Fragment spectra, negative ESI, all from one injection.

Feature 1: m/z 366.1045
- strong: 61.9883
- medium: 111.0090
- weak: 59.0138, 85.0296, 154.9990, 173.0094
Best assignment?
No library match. Candidate ion formulas, none certain: C13H20NO11-, score 0.60; C14H24NO6S2-, score 0.20. Assuming C13H20NO11-: fragment formulas: 173.0094 C6H5O6-, 111.0090 C5H3O3-. Energy setting: 27.5.

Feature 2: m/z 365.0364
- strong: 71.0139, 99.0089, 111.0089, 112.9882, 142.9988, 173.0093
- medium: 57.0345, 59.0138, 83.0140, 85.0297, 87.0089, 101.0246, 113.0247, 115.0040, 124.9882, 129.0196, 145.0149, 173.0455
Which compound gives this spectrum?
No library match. Candidate ion formulas, none certain: C13H17O8S2-, score 0.43; C12H13O13-, score 0.39. Low-mass fragments fit 173.0093 C6H5O6-, 145.0149 C5H5O5-, 142.9988 C5H3O5-, 129.0196 C5H5O4-, 115.0040 C4H3O4-, 113.0247 C5H5O3-, 111.0089 C5H3O3-, 101.0246 C4H5O3-, 99.0089 C4H3O3-, 87.0089 C3H3O3-, 85.0297 C4H5O2-, 83.0140 C4H3O2-, 71.0139 C3H3O2-, 59.0138 C2H3O2-, 57.0345 C3H5O-. Energy setting: 27.5.

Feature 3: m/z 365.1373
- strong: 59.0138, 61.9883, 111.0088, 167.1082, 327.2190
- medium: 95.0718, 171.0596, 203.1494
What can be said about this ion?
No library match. Formula: undetermined. Low-mass fragments fit 167.1082 C10H15O2-, 111.0088 C5H3O3-, 59.0138 C2H3O2-. Energy setting: 27.5.

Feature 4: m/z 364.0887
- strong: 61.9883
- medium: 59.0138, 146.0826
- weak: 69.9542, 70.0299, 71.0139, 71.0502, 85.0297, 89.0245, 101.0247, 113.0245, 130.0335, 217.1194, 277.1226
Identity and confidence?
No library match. Candidate ion formulas, none certain: C13H18NO11-, score 0.69. Assuming C13H18NO11-: main product ions: 146.0826 C6H12NO3-, 59.0138 C2H3O2-. Energy setting: 27.5.

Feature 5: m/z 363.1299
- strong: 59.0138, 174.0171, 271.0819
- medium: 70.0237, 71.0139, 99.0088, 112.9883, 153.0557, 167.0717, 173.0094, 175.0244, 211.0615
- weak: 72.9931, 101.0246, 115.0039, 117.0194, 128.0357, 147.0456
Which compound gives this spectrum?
Likely formula C15H24O10 ([M-H]-, ion C15H23O10-). Energy setting: 27.5.
Fragment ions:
  m/z 271.0819 C12H15O7-
  m/z 211.0615 C10H11O5-
  m/z 175.0244 C6H7O6-
  m/z 174.0171 C6H6O6-•
  m/z 173.0094 C6H5O6-
  m/z 167.0717 C9H11O3-
  m/z 153.0557 C8H9O3-
  m/z 117.0194 C4H5O4-
  m/z 115.0039 C4H3O4-
  m/z 112.9883 C4HO4-
  m/z 99.0088 C4H3O3-
  m/z 71.0139 C3H3O2-
  m/z 59.0138 C2H3O2-

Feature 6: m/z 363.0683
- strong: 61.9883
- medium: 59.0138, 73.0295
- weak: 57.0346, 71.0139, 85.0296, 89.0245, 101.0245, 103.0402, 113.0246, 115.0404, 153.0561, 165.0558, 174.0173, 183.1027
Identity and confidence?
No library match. Candidate ion formulas, none certain: C13H19N2O6S2-, score 0.38; C12H15N2O11-, score 0.27. Low-mass fragments fit 73.0295 C3H5O2-, 59.0138 C2H3O2-. Energy setting: 27.5.

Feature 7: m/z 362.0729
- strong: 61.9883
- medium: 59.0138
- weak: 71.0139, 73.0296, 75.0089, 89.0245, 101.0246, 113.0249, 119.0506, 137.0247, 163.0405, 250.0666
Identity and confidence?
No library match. Candidate ion formulas, none certain: C13H16NO11-, score 0.84; C14H20NO6S2-, score 0.13. Low-mass fragments fit 59.0138 C2H3O2-. Energy setting: 27.5.

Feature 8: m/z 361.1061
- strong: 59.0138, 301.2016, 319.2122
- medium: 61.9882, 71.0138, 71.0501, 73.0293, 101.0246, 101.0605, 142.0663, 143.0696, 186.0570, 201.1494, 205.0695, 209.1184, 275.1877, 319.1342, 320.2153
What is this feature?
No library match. Formula: undetermined. Low-mass fragments fit 142.0663 C10H8N-, 101.0605 C5H9O2-, 101.0246 C4H5O3-, 73.0293 C3H5O2-, 71.0501 C4H7O-, 71.0138 C3H3O2-, 59.0138 C2H3O2-. Energy setting: 27.5.

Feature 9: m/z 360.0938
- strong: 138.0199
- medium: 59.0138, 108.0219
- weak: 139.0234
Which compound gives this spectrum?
[M+CH3COO]- of C12H15NO8; a weak lead is p-Nitrophenyl-alpha-galactopyranoside, O=[N+]([O-])c1ccc(OC2OC(CO)C(O)C(O)C2O)cc1 or something close to it. Energy setting: 27.5.
Fragment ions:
  m/z 138.0199 C6H4NO3-
  m/z 59.0138 C2H3O2-
Structure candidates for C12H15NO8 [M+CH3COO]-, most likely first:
  p-Nitrophenyl-alpha-galactopyranoside, O=[N+]([O-])c1ccc(OC2OC(CO)C(O)C(O)C2O)cc1 (0.52)
  O=[N+]([O-])c1ccccc1OC1OC(CO)C(O)C(O)C1O (0.24)
  something else (0.24)

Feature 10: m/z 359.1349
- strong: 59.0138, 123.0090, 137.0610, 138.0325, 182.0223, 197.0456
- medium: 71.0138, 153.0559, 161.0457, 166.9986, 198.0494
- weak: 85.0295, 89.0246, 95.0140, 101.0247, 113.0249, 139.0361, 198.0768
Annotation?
[M+CH3COO]- of C14H20O7; a weak lead is OCCc1ccc(OC2OC(CO)C(O)C(O)C2O)cc1 or something close to it. Energy setting: 27.5.
Fragment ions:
  m/z 197.0456 C9H9O5-
  m/z 182.0223 C8H6O5-•
  m/z 161.0457 C6H9O5-
  m/z 153.0559 C8H9O3-
  m/z 138.0325 C7H6O3-•
  m/z 137.0610 C8H9O2-
  m/z 71.0138 C3H3O2-
  m/z 59.0138 C2H3O2-
Structure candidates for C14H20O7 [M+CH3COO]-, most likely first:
  OCCc1ccc(OC2OC(CO)C(O)C(O)C2O)cc1 (0.65)
  something else (0.35)

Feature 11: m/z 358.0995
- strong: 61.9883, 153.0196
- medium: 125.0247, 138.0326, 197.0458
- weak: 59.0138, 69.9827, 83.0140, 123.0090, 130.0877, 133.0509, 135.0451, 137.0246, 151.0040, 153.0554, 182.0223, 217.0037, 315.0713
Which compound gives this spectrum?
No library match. Candidate ion formulas, none certain: C12H24NO7S2-, score 0.61; C11H20NO12-, score 0.20. Assuming C12H24NO7S2-: peaks explained: 153.0196 C7H5O4-, 125.0247 C6H5O3-, 59.0138 C2H3O2-. Energy setting: 27.5.

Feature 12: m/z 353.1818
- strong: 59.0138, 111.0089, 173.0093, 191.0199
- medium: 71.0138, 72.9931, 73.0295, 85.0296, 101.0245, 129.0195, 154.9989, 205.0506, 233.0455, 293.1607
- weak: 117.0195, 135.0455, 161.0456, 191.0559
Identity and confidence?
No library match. Formula: undetermined. Precursor loses C2H4O2 to 293.1607. Low-mass fragments fit 129.0195 C5H5O4-, 111.0089 C5H3O3-, 101.0245 C4H5O3-, 85.0296 C4H5O2-, 73.0295 C3H5O2-, 72.9931 C2HO3-, 71.0138 C3H3O2-, 59.0138 C2H3O2-. Energy setting: 27.5.

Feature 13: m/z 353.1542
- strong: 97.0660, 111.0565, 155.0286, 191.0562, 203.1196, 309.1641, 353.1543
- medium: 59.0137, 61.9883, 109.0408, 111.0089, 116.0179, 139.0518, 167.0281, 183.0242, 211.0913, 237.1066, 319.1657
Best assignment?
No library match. Candidate ion formulas, none certain: C17H25N2O4S-, score 0.14. Precursor loses CO2 to 309.1641. Low-mass fragments fit 139.0518 C6H7N2O2-, 111.0565 C5H7N2O-, 111.0089 C5H3O3-, 109.0408 C5H5N2O-, 97.0660 C6H9O-, 59.0137 C2H3O2-. Energy setting: 27.5.

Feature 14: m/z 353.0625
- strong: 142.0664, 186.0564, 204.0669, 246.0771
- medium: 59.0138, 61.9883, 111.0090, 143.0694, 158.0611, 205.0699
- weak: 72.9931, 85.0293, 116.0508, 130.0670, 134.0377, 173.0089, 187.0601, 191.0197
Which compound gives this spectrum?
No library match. Candidate ion formulas, none certain: C14H13N2O9-, score 0.81; C15H17N2O4S2-, score 0.18. Assuming C14H13N2O9-: main product ions: 246.0771 C13H12NO4-, 204.0669 C11H10NO3-, 186.0564 C11H8NO2-, 158.0611 C10H8NO-, 142.0664 C10H8N-, 116.0508 C8H6N-, 111.0090 C5H3O3-, 59.0138 C2H3O2-. Energy setting: 27.5.

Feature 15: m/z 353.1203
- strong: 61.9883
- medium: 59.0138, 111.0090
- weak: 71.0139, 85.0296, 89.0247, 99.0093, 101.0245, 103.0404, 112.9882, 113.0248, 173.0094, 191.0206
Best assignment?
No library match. Candidate ion formulas, none certain: C12H21N2O10-, score 0.52. Assuming C12H21N2O10-: fragments: 111.0090 C5H3O3-, 59.0138 C2H3O2-. Energy setting: 27.5.

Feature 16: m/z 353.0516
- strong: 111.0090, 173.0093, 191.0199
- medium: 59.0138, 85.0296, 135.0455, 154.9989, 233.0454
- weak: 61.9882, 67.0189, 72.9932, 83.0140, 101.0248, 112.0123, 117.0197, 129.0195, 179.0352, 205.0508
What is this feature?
[M-H]- of C15H14O10; best candidate, uncertain: 2-caffeoylisocitric acid, O=C(O)CC(C(=O)O)C(OC(=O)C=Cc1ccc(O)c(O)c1)C(=O)O. Energy setting: 27.5.
Fragment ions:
  m/z 233.0454 C12H9O5-
  m/z 205.0508 C11H9O4-
  m/z 191.0199 C6H7O7-
  m/z 173.0093 C6H5O6-
  m/z 135.0455 C8H7O2-
  m/z 129.0195 C5H5O4-
  m/z 111.0090 C5H3O3-
  m/z 85.0296 C4H5O2-
  m/z 72.9932 C2HO3-
  m/z 59.0138 C2H3O2-
Structure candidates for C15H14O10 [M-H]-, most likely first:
  2-caffeoylisocitric acid, O=C(O)CC(C(=O)O)C(OC(=O)C=Cc1ccc(O)c(O)c1)C(=O)O (0.64)
  O=C(O)CC(CC(=O)O)(OC(=O)C=Cc1ccc(O)c(O)c1)C(=O)O (0.05)
  something else (0.31)

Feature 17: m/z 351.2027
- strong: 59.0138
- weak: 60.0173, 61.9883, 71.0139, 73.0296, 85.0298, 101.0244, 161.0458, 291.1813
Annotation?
Likely Octyl beta-D-glucopyranoside, CCCCCCCCOC1OC(CO)C(O)C(O)C1O or a close isomer (C14H28O6, [M+CH3COO]-). Energy setting: 27.5.
Fragment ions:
  m/z 291.1813 C14H27O6-
  m/z 59.0138 C2H3O2-
Structure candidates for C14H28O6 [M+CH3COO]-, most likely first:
  Octyl beta-D-glucopyranoside, CCCCCCCCOC1OC(CO)C(O)C(O)C1O (0.30)
  CCCCCC(CC)OC1OC(CO)C(O)C(O)C1O (0.03)
  something else (0.67)

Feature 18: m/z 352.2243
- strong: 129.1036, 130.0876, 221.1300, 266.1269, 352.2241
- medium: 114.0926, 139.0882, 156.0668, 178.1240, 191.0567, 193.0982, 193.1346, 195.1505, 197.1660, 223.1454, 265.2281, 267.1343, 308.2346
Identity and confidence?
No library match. Candidate ion formulas, none certain: C18H30N3O4-, score 0.76. The first would be C18H31N3O4 as [M-H]-. Assuming C18H30N3O4-: assigned ions: 308.2346 C17H30N3O2-, 265.2281 C16H29N2O-, 223.1454 C12H19N2O2-, 221.1300 C12H17N2O2-, 197.1660 C11H21N2O-, 195.1505 C11H19N2O-, 193.1346 C11H17N2O-, 193.0982 C10H13N2O2-, 178.1240 C11H16NO-, 156.0668 C7H10NO3-, 139.0882 C7H11N2O-, 130.0876 C6H12NO2-, 129.1036 C6H13N2O-, 114.0926 C6H12NO-. Precursor loses CO2 to 308.2346. Energy setting: 27.5.

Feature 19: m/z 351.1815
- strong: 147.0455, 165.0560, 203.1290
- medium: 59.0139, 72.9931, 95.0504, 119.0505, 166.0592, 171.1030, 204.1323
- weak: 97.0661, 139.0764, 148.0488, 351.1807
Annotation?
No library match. Candidate ion formulas, none certain: C19H27O6-, score 0.74. The first would be C19H28O6 as [M-H]-. Assuming C19H27O6-: main product ions: 203.1290 C10H19O4-, 171.1030 C9H15O3-, 165.0560 C9H9O3-, 147.0455 C9H7O2-, 119.0505 C8H7O-, 95.0504 C6H7O-, 72.9931 C2HO3-, 59.0139 C2H3O2-. Energy setting: 27.5.

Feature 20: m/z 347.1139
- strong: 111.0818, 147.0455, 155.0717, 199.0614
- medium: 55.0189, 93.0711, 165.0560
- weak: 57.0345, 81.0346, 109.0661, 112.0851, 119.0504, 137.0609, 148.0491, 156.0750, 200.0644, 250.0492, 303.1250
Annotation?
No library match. Candidate ion formulas, none certain: C18H19O7-, score 0.69. The first would be C18H20O7 as [M-H]-. Assuming C18H19O7-: fragments: 199.0614 C9H11O5-, 165.0560 C9H9O3-, 155.0717 C8H11O3-, 147.0455 C9H7O2-, 111.0818 C7H11O-, 93.0711 C7H9-, 55.0189 C3H3O-. Energy setting: 27.5.

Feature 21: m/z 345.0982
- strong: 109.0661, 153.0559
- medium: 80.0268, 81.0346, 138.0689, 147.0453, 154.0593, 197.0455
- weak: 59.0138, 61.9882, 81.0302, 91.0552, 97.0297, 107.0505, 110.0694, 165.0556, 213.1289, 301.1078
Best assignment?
Likely formula C18H18O7 ([M-H]-, ion C18H17O7-). Energy setting: 27.5.
Fragment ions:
  m/z 197.0455 C9H9O5-
  m/z 153.0559 C8H9O3-
  m/z 147.0453 C9H7O2-
  m/z 109.0661 C7H9O-
  m/z 107.0505 C7H7O-
  m/z 81.0346 C5H5O-
  m/z 80.0268 C5H4O-•

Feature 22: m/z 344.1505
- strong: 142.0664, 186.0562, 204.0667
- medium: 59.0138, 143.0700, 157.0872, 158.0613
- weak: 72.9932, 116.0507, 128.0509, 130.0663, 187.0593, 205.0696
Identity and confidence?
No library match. Candidate ion formulas, none certain: C19H22NO5-, score 0.73. The first would be C19H23NO5 as [M-H]-. Assuming C19H22NO5-: fragment formulas: 204.0667 C11H10NO3-, 186.0562 C11H8NO2-, 158.0613 C10H8NO-, 157.0872 C8H13O3-, 142.0664 C10H8N-, 116.0507 C8H6N-, 59.0138 C2H3O2-. Energy setting: 27.5.

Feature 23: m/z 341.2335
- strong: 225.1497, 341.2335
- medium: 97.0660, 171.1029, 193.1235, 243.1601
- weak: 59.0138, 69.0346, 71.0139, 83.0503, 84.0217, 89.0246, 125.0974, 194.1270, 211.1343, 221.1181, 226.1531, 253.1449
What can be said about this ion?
Tentatively the lipid FA 18:2;O3 methyl ester (C19H34O5, [M-H]-). Energy setting: 27.5.
Fragment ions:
  m/z 341.2335 C19H33O5- (precursor)
  m/z 253.1449 C14H21O4-
  m/z 243.1601 C13H23O4-
  m/z 225.1497 C13H21O3-
  m/z 211.1343 C12H19O3-
  m/z 193.1235 C12H17O2-
  m/z 171.1029 C9H15O3-
  m/z 125.0974 C8H13O-
  m/z 97.0660 C6H9O-
  m/z 89.0246 C3H5O3-
  m/z 83.0503 C5H7O-
  m/z 71.0139 C3H3O2-
  m/z 69.0346 C4H5O-
  m/z 59.0138 C2H3O2-

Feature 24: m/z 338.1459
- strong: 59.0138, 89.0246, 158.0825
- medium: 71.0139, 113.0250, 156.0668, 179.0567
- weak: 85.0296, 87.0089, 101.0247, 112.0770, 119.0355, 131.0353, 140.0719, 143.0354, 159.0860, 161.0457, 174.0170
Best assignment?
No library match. Candidate ion formulas, none certain: C13H24NO9-, score 0.57; C14H28NO4S2-, score 0.24. Assuming C13H24NO9-: main product ions: 179.0567 C6H11O6-, 158.0825 C7H12NO3-, 156.0668 C7H10NO3-, 113.0250 C5H5O3-, 101.0247 C4H5O3-, 89.0246 C3H5O3-, 71.0139 C3H3O2-, 59.0138 C2H3O2-. Precursor loses C6H12O6 to 158.0825. Energy setting: 27.5.

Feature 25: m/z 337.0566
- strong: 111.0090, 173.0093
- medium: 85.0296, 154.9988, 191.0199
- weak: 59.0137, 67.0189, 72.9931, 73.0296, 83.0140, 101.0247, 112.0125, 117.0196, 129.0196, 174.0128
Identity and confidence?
[M-H]- of C15H14O9; a weak lead is O=C(O)CC(C(=O)O)C(OC(=O)C=Cc1ccc(O)cc1)C(=O)O or something close to it. Energy setting: 27.5.
Fragment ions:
  m/z 191.0199 C6H7O7-
  m/z 173.0093 C6H5O6-
  m/z 129.0196 C5H5O4-
  m/z 111.0090 C5H3O3-
  m/z 85.0296 C4H5O2-
Structure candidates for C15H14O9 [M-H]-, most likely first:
  O=C(O)CC(C(=O)O)C(OC(=O)C=Cc1ccc(O)cc1)C(=O)O (0.34)
  O=C(O)CC(CC(=O)O)(OC(=O)C=Cc1ccc(O)cc1)C(=O)O (in silico) (0.04)
  something else (0.62)

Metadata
Species named by the depositors: Ziziphus jujuba
Instrument: Q Exactive
Study: Reference metabolome of Ziziphus jujuba, several tissues, redundant spectra removed
